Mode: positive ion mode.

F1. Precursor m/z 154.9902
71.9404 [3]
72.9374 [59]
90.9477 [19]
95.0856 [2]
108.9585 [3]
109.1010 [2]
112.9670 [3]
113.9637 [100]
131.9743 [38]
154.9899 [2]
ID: Likely inorganic or metal-containing ion. Estimated probability 0.80. Observed at 7.5 min.

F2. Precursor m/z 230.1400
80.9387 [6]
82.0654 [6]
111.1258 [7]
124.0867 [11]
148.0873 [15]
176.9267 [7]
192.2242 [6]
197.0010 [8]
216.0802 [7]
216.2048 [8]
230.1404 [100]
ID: Ion formula probably C12H16N5+. A better scan would help confirm this. Observed at 7.6 min.

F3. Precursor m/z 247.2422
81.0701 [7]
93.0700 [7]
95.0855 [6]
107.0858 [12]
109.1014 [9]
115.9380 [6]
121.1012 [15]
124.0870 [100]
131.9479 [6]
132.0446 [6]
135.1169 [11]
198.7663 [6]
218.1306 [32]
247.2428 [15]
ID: Composition C18H31+; not identified further. A better scan would help confirm this. Much of the strong signal is not assigned to this ion. Observed at 7.8 min.

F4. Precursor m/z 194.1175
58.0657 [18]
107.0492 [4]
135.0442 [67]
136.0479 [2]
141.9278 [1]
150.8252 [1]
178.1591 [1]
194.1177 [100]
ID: [M]+ of C11H16NO2; best candidate, uncertain: (4-carboxyphenyl)methyl-trimethylazanium, C[N+](C)(C)Cc1ccc(C(=O)O)cc1. Estimated probability 0.58. Observed at 7.8 min.
Assigned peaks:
58.0657 C3H8N+
107.0492 C7H7O+
135.0442 C8H7O2+
194.1177 C11H16NO2+ precursor
Chance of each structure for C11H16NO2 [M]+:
(4-carboxyphenyl)methyl-trimethylazanium, C[N+](C)(C)Cc1ccc(C(=O)O)cc1 (0.58)
(3-carboxyphenyl)methyl-trimethylazanium, C[N+](C)(C)Cc1cccc(C(=O)O)c1 (0.06)
none of these (0.36)

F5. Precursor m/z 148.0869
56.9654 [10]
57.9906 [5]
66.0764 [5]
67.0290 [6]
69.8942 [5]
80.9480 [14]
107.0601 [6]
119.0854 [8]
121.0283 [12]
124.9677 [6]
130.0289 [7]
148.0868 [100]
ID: Ion formula probably C8H10N3+. A better scan would help confirm this. Observed at 7.9 min.

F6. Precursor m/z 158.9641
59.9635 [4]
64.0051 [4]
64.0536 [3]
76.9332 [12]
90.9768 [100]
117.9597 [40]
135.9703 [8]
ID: Likely inorganic or metal-containing ion. Estimated probability 0.80. Observed at 7.9 min.

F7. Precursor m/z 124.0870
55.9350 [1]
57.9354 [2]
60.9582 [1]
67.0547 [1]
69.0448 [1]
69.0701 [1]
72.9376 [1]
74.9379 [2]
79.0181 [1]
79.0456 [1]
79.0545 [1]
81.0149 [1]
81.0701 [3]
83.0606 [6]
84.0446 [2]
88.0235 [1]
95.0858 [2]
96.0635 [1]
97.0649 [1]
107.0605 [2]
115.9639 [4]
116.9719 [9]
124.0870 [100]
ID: Composition C6H10N3+; not identified further. Observed at 7.9 min.

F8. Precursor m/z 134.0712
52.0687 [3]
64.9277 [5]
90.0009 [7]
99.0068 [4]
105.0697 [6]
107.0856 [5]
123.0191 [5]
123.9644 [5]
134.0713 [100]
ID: Ion formula probably C7H8N3+. A better scan would help confirm this. Observed at 8.0 min.

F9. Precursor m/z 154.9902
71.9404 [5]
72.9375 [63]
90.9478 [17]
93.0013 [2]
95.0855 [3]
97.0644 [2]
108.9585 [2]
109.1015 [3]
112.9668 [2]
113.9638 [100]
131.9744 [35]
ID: Likely inorganic or metal-containing ion. Estimated probability 0.80. Observed at 8.0 min.

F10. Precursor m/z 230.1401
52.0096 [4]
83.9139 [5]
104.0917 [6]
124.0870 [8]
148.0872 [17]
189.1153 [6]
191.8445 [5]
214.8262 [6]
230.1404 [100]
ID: Composition C12H16N5+; not identified further. A better scan would help confirm this. Observed at 8.1 min.

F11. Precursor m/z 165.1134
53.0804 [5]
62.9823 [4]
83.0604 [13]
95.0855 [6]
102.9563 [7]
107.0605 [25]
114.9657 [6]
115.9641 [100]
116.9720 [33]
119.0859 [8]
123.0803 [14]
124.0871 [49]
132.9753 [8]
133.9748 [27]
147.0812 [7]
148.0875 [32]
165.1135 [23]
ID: Ion formula probably C8H13N4+. Observed at 8.1 min.

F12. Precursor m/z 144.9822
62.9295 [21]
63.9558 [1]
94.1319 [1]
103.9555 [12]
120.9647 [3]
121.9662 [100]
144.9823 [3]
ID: Likely inorganic or metal-containing ion. Estimated probability 0.80. Observed at 8.2 min.

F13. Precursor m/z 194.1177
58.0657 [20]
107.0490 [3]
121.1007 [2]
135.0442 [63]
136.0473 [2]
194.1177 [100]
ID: [M]+ of C11H16NO2; best candidate, uncertain: (4-carboxyphenyl)methyl-trimethylazanium, C[N+](C)(C)Cc1ccc(C(=O)O)cc1. Estimated probability 0.58. Observed at 8.3 min.
Assigned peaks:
58.0657 C3H8N+
107.0490 C7H7O+
135.0442 C8H7O2+
194.1177 C11H16NO2+ precursor
Chance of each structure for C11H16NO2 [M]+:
(4-carboxyphenyl)methyl-trimethylazanium, C[N+](C)(C)Cc1ccc(C(=O)O)cc1 (0.58)
(3-carboxyphenyl)methyl-trimethylazanium, C[N+](C)(C)Cc1cccc(C(=O)O)c1 (0.06)
none of these (0.36)

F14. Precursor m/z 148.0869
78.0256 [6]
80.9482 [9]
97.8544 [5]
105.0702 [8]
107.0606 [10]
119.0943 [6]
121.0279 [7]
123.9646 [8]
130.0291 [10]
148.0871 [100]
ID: Ion formula probably C8H10N3+. Observed at 8.4 min.

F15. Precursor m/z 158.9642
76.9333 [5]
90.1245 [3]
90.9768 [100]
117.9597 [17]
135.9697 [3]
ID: Likely inorganic or metal-containing ion. Estimated probability 0.80. Observed at 8.4 min.

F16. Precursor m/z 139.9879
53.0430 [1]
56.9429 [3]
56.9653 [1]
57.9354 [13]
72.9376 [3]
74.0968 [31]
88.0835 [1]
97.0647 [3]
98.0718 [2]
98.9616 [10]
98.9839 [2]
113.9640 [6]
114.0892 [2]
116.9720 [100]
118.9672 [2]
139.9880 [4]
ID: Likely inorganic or metal-containing ion. Estimated probability 0.80. Observed at 8.4 min.

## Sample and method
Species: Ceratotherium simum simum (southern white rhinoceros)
Mass spectrometer: Q Exactive
Material: feces
Latitude and longitude as deposited: 32.88 N, 117.23 W
Method: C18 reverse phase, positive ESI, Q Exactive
Sex: female
Setting: zoo
Health: healthy
Extract: methanol-water (1:1)
Dataset: SD Zoo - Rhino fecal samples 2019
Keywords: Rhino, fecal
